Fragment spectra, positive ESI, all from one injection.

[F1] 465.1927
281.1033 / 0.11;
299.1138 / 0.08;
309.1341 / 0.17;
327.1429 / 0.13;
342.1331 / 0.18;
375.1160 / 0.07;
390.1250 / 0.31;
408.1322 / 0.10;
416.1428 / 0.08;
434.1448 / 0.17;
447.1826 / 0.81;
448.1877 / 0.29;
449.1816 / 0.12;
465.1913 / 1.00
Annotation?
Tentative composition C20H29N6O5S+. Observed at 199 s.

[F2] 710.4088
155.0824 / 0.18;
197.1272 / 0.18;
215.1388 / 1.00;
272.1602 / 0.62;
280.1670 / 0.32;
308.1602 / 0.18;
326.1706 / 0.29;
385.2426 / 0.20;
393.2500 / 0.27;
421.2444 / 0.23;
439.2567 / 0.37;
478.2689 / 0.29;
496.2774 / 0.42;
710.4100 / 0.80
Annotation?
Fragment formulas: 421.2444 C21H33N4O5+, 393.2500 C20H33N4O4+, 385.2426 C17H37O9+, 326.1706 C15H24N3O5+, 272.1602 C12H22N3O4+, 215.1388 C10H19N2O3+. Tentatively CC(C)CC(NC(=O)C(NC(=O)C1CCCN1C(=O)C(N)CCC(=O)O)C(C)C)C(=O)NCC(=O)N1CCCC1C(=O)NC(C(=O)O)C(C)C or a related isomer (C33H55N7O10, [M+H]+). Likely class: Polypeptides. Observed at 204 s.
Chance of each structure for C33H55N7O10 [M+H]+: CC(C)CC(NC(=O)C(NC(=O)C1CCCN1C(=O)C(N)CCC(=O)O)C(C)C)C(=O)NCC(=O)N1CCCC1C(=O)NC(C(=O)O)C(C)C (0.66) | not listed (0.34)

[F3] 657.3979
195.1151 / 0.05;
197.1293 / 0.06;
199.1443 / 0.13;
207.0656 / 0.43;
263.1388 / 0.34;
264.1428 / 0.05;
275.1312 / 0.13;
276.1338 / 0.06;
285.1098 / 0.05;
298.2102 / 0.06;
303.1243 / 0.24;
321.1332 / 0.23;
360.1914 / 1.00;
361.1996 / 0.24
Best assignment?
Peaks explained: 360.1914 C19H26N3O4+, 303.1243 C18H15N4O+, 263.1388 C14H19N2O3+. Tentatively CC(C)C(N)C(=O)NC(C(=O)NC(C(=O)N1CCCC1C(=O)N1CCCC1C(=O)NC(Cc1ccccc1)C(=O)O)C(C)C)C(C)C or a related isomer (C34H52N6O7, [M+H]+). Likely class: Polypeptides. Observed at 226 s.
Chance of each structure for C34H52N6O7 [M+H]+: CC(C)C(N)C(=O)NC(C(=O)NC(C(=O)N1CCCC1C(=O)N1CCCC1C(=O)NC(Cc1ccccc1)C(=O)O)C(C)C)C(C)C (0.68) | not listed (0.32)

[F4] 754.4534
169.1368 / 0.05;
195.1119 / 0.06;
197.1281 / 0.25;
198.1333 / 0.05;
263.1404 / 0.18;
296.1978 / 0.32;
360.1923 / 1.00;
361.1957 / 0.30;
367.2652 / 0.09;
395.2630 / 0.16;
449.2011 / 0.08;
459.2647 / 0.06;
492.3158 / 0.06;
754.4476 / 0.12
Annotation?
Fragment formulas: 459.2647 C29H35N2O3+, 395.2630 C19H39O8+, 367.2652 C14H35N6O5+, 197.1281 C10H17N2O2+, 195.1119 C10H15N2O2+. Likely formula C39H59N7O8 ([M+H]+, ion C39H60N7O8+). Likely class: Polypeptides. Observed at 237 s.
Chance of each structure for C39H59N7O8 [M+H]+: CC(C)C(N)C(=O)N1CCCC1C(=O)NC(C(=O)NC(C(=O)N1CCCC1C(=O)N1CCCC1C(=O)NC(Cc1ccccc1)C(=O)O)C(C)C)C(C)C (in silico) (0.12) | not listed (0.88)

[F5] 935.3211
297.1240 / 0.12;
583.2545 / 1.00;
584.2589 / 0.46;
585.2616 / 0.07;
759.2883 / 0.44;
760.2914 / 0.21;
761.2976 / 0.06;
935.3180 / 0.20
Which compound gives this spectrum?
Tentative composition C45H51N4O18+. Observed at 269 s.

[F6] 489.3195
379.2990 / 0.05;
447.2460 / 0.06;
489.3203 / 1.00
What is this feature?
The ion is C27H46NaO6+. Another ion of the same compound would help confirm this. Observed at 333 s.

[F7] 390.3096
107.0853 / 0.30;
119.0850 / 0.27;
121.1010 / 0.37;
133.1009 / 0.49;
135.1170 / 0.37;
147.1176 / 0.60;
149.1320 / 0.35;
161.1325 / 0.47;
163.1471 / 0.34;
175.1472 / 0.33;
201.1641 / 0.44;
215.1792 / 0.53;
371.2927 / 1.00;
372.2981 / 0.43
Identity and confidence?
Tentative composition C25H41O3+. What was isolated is the M+1 isotope of that ion. Observed at 410 s.

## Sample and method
Species: Homo sapiens
MS platform: impact
Clinical group: ulcerative colitis
Treatment: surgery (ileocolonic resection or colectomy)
Material: feces
Data set: SEED Grants - IBD Fecal
